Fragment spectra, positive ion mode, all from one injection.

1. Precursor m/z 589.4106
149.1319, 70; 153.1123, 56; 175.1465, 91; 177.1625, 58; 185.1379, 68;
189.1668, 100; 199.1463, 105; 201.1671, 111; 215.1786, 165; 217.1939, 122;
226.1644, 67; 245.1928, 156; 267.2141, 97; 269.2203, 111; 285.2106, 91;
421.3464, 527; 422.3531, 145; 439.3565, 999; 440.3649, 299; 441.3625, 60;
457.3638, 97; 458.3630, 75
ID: Likely formula C35H56O7 ([M+H]+, ion C35H57O7+). (p = 0.71). Observed at 5.7 min.
Peak assignments: 440.3649 = C30H48O2+•; 439.3565 = C30H47O2+; 422.3531 = C30H46O+•; 421.3464 = C30H45O+; 217.1939 = C16H25+; 215.1786 = C16H23+; 149.1319 = C11H17+

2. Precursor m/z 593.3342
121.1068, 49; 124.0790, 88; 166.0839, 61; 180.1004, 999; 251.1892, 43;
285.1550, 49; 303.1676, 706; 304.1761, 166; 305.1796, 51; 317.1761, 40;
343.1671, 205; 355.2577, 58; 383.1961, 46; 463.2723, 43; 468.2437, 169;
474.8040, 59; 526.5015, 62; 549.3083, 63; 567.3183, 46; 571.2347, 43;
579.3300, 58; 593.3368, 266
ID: Tentatively Urobilinogen, CCC1=C(C)C(Cc2[nH]c(Cc3[nH]c(CC4NC(=O)C(C)=C4CC)c(C)c3CCC(=O)O)c(CCC(=O)O)c2C)NC1=O (C33H44N4O6, [M+H]+). Class: Tetrapyrroles and derivatives. (p = 0.61). Observed at 5.4 min.
Peak assignments: 593.3368 = C33H45N4O6+ (precursor); 567.3183 = C31H43N4O6+ (C2H2 lost); 549.3083 = C31H41N4O5+ (C2H4O lost); 468.2437 = C30H32N2O3+•; 343.1671 = C19H23N2O4+; 304.1761 = C14H26NO6+; 303.1676 = C12H23N4O5+; 285.1550 = C12H21N4O4+
Ranked candidates for C33H44N4O6 [M+H]+: Urobilinogen, CCC1=C(C)C(Cc2[nH]c(Cc3[nH]c(CC4NC(=O)C(C)=C4CC)c(C)c3CCC(=O)O)c(CCC(=O)O)c2C)NC1=O: 61%; CCC1=C(C)C(Cc2[nH]c(Cc3[nH]c(CC4NC(=O)C(CC)=C4C)c(C)c3CCC(=O)O)c(CCC(=O)O)c2C)NC1=O: 5%; something else: 34%

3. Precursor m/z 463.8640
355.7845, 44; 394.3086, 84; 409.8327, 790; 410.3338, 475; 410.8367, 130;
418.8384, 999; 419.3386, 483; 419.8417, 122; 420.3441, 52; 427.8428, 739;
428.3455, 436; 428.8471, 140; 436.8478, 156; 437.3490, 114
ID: Precursor loses 2 H2O to 427.8428, 3 H2O to 409.8327. No confident formula. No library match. Observed at 5.8 min.

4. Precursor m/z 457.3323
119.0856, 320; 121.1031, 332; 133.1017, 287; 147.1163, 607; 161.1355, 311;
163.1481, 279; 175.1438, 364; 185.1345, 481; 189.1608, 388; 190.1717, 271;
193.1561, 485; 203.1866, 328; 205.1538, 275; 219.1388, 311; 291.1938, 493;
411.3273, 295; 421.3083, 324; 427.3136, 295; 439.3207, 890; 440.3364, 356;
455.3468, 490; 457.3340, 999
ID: Ion formula C29H45O4+; adduct and structure open. Much of the strong signal is not assigned to this ion. Observed at 5.5 min.

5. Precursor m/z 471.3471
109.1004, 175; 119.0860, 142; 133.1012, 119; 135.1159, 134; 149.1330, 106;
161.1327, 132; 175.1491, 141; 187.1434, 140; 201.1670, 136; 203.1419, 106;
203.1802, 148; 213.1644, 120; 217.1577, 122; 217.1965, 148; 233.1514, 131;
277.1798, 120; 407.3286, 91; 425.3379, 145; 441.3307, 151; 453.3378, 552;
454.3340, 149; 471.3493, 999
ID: Likely formula C30H46O4 ([M+H]+, ion C30H47O4+). (p = 0.85). Observed at 5.8 min.
Peak assignments: 471.3493 = C30H47O4+ (precursor); 453.3378 = C30H45O3+ (H2O lost); 407.3286 = C29H43O+ (CH2O2 + H2O lost); 277.1798 = C17H25O3+; 217.1965 = C16H25+; 217.1577 = C15H21O+; 213.1644 = C16H21+; 203.1802 = C15H23+; 203.1419 = C14H19O+; 175.1491 = C13H19+; 161.1327 = C12H17+; 149.1330 = C11H17+; 135.1159 = C10H15+; 133.1012 = C10H13+; 119.0860 = C9H11+; 109.1004 = C8H13+
Ranked candidates for C30H46O4 [M+H]+: enoxolone, CC1(C(=O)O)CCC2(C)CCC3(C)C(=CC(=O)C4C5(C)CCC(O)C(C)(C)C5CCC43C)C2C1: 44%; C=C(C)C1CCC2(C(=O)O)CCC3(C)C(CCC4C5(C)CCC(=O)C(C)(C)C5C(O)CC43C)C12: 8%; CC1(C)CCC2(C(=O)O)CCC3(C)C(=CCC4C5(C)CCC(=O)C(C)(CO)C5CCC43C)C2C1: 6%; C=C(C)C1CCC2(C(=O)O)CCC3(C)C(CCC4C5(C)CCC(O)C(C)(C=O)C5CCC43C)C12: 3%; something else: 39%

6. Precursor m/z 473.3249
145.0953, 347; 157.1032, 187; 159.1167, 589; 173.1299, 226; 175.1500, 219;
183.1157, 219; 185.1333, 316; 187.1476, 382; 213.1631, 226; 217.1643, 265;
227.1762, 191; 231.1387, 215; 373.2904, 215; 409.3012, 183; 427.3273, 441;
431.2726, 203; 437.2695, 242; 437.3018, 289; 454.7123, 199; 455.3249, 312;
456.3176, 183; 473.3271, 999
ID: Tentative composition C29H45O5+. Much of the strong signal is not assigned to this ion. Observed at 5.3 min.

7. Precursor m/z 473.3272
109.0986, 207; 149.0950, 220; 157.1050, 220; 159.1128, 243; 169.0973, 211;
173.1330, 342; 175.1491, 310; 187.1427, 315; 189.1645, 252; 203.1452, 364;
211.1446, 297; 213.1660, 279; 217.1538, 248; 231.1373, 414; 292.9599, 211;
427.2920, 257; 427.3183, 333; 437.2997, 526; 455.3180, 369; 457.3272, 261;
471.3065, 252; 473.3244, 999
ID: Tentative composition C29H45O5+. Observed at 5.2 min.

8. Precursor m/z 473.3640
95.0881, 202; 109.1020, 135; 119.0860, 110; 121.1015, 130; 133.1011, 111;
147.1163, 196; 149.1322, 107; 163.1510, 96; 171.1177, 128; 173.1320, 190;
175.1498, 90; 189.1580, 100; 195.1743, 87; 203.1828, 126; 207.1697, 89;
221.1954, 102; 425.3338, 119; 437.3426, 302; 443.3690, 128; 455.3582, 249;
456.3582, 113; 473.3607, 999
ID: Ion formula C30H49O4+; adduct and structure open. Observed at 5.5 min.

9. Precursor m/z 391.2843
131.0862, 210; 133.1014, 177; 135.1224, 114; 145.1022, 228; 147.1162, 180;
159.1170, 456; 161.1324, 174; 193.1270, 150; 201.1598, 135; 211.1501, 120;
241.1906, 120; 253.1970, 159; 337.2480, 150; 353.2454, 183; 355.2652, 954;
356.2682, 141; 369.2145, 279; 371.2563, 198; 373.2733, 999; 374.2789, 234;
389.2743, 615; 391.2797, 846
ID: Precursor loses H2O to 373.2733, 2 H2O to 355.2652. Small ions: 161.1324 C12H17+, 159.1170 C12H15+, 145.1022 C11H13+, 133.1014 C10H13+, 131.0862 C10H11+. No confident formula. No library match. Observed at 5.7 min.

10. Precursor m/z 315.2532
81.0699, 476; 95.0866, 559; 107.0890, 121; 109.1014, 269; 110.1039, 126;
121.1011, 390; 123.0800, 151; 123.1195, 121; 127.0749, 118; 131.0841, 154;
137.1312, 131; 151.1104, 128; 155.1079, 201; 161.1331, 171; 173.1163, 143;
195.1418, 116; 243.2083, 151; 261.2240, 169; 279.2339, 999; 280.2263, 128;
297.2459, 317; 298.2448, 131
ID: Likely formula C18H34O4 ([M+H]+, ion C18H35O4+). (p = 0.84). Observed at 5.8 min.
Peak assignments: 279.2339 = C18H31O2+ (2 H2O lost); 173.1163 = C9H17O3+; 161.1331 = C12H17+; 155.1079 = C9H15O2+; 127.0749 = C7H11O2+; 123.0800 = C8H11O+; 121.1011 = C9H13+; 109.1014 = C8H13+; 95.0866 = C7H11+; 81.0699 = C6H9+
Ranked candidates for C18H34O4 [M+H]+: 18-hydroxy-(9,10)-epoxy-octadecanoate, O=C(O)CCCCCCCC1OC1CCCCCCCCO: 7%; something else: 93%

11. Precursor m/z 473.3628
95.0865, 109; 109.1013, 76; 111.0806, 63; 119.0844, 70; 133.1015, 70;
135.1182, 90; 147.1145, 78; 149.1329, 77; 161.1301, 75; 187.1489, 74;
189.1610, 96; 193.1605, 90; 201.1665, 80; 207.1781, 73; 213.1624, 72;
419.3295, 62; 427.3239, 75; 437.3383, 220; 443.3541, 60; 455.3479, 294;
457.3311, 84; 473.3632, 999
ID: Likely formula C30H48O4 ([M+H]+, ion C30H49O4+). Observed at 5.5 min.

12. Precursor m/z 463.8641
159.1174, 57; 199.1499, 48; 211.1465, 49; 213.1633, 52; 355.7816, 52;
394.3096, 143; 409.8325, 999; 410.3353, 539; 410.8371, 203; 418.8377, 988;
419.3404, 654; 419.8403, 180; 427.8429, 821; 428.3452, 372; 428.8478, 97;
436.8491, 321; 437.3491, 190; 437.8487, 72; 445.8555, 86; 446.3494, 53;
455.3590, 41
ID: Precursor loses 2 H2O to 427.8429, 3 H2O to 409.8325. Small ions: 159.1174 C12H15+. No confident formula. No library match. Observed at 5.8 min.

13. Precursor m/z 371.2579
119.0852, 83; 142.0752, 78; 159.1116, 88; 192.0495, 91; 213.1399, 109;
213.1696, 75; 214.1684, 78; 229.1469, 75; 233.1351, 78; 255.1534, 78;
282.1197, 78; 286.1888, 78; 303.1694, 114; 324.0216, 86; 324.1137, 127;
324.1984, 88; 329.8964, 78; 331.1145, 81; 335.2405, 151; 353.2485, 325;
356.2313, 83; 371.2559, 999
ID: Tentative composition C24H35O3+. Observed at 5.2 min.

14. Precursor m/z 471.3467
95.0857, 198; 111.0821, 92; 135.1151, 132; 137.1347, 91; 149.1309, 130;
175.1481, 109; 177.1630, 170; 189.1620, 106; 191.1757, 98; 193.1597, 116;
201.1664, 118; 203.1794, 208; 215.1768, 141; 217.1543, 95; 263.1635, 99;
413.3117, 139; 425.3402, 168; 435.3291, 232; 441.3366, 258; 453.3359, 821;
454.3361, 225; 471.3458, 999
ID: Likely formula C30H46O4 ([M+H]+, ion C30H47O4+). (p = 0.85). Observed at 5.8 min.
Peak assignments: 471.3458 = C30H47O4+ (precursor); 453.3359 = C30H45O3+ (H2O lost); 441.3366 = C29H45O3+ (CH2O lost); 435.3291 = C30H43O2+ (2 H2O lost); 425.3402 = C29H45O2+ (CH2O2 lost); 263.1635 = C16H23O3+; 203.1794 = C15H23+; 193.1597 = C13H21O+; 177.1630 = C13H21+; 175.1481 = C13H19+; 95.0857 = C7H11+

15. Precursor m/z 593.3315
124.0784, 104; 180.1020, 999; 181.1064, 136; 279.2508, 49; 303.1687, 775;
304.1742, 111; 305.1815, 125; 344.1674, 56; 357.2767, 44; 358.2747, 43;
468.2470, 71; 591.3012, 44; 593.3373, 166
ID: Tentatively Urobilinogen, CCC1=C(C)C(Cc2[nH]c(Cc3[nH]c(CC4NC(=O)C(C)=C4CC)c(C)c3CCC(=O)O)c(CCC(=O)O)c2C)NC1=O (C33H44N4O6, [M+H]+). (p = 0.61). Observed at 5.5 min.
Peak assignments: 593.3373 = C33H45N4O6+ (precursor); 468.2470 = C26H34N3O5+; 358.2747 = C23H36NO2+; 344.1674 = C23H22NO2+; 305.1815 = C12H25N4O5+; 180.1020 = C10H14NO2+
Ranked candidates for C33H44N4O6 [M+H]+: Urobilinogen, CCC1=C(C)C(Cc2[nH]c(Cc3[nH]c(CC4NC(=O)C(C)=C4CC)c(C)c3CCC(=O)O)c(CCC(=O)O)c2C)NC1=O: 61%; CCC1=C(C)C(Cc2[nH]c(Cc3[nH]c(CC4NC(=O)C(CC)=C4C)c(C)c3CCC(=O)O)c(CCC(=O)O)c2C)NC1=O: 6%; something else: 33%

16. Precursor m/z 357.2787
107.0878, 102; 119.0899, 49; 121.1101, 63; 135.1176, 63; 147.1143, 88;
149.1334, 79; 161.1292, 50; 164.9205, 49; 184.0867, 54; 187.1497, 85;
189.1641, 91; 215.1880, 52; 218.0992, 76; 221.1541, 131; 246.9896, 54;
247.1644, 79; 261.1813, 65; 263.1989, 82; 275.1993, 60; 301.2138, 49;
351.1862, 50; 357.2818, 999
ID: Tentative composition C24H37O2+. Observed at 5.5 min.

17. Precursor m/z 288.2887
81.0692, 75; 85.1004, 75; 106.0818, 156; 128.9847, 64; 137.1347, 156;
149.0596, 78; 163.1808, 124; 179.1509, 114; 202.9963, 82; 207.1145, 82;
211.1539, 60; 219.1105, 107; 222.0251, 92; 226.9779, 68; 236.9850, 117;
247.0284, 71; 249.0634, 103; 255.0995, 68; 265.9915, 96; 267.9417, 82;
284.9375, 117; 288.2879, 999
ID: Tentative composition C17H38NO2+. This scan alone may not settle the call. Observed at 5.4 min.

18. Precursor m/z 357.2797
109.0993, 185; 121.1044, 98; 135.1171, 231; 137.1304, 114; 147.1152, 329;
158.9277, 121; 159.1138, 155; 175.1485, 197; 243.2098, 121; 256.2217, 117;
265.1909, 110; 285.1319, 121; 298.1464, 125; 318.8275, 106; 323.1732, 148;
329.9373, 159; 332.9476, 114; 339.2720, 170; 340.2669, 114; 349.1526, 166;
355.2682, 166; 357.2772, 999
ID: Tentative composition C24H37O2+. Much of the strong signal is not assigned to this ion. Observed at 5.5 min.

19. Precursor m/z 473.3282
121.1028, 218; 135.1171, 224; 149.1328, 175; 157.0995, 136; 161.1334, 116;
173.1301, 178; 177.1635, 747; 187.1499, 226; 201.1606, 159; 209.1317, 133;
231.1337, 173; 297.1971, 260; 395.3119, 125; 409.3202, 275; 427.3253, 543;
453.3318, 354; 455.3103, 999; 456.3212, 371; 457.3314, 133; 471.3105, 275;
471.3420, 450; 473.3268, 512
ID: Tentative composition C29H45O5+. Observed at 5.7 min.

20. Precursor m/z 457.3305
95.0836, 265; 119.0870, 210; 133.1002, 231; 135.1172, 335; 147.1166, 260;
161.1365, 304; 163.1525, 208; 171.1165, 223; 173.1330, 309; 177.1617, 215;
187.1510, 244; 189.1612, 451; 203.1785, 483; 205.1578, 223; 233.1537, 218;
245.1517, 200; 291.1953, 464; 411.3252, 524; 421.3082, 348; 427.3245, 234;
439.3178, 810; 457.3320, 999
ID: Ion formula C29H45O4+; adduct and structure open. (p = 0.97). Observed at 5.4 min.
Peak assignments: 457.3320 = C29H45O4+ (precursor); 427.3245 = C28H43O3+ (CH2O lost); 421.3082 = C29H41O2+ (2 H2O lost); 411.3252 = C28H43O2+ (CH2O2 lost); 291.1953 = C18H27O3+; 233.1537 = C15H21O2+; 205.1578 = C14H21O+; 203.1785 = C15H23+; 173.1330 = C13H17+; 171.1165 = C13H15+; 147.1166 = C11H15+; 135.1172 = C10H15+; 133.1002 = C10H13+
Ranked candidates for C29H44O4 [M+H]+: 30-Norhederagenin, C=C1CCC2(C(=O)O)CCC3(C)C(=CCC4C5(C)CCC(O)C(C)(CO)C5CCC43C)C2C1: 15%; something else: 85%

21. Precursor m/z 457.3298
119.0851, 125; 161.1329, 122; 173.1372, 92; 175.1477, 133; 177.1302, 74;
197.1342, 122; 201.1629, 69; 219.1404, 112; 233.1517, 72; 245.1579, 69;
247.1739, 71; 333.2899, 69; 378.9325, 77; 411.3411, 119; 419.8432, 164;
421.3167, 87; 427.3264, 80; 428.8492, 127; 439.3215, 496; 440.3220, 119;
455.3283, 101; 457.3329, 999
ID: Tentative composition C29H45O4+. Observed at 5.4 min.

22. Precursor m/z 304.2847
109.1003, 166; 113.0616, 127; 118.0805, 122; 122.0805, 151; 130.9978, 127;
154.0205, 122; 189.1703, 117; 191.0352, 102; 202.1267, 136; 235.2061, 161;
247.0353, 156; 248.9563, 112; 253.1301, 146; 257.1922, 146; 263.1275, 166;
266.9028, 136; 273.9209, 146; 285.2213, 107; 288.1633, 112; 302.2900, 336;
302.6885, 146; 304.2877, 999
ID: Ion formula C17H38NO3+; adduct and structure open. This scan alone may not settle the call. Much of the strong signal is not assigned to this ion. Observed at 5.8 min.

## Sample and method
Organism: Mus musculus
Mass spectrometer: maXis
Preparation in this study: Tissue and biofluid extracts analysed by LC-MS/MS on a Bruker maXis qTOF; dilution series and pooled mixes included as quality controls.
Material: cecum
Project: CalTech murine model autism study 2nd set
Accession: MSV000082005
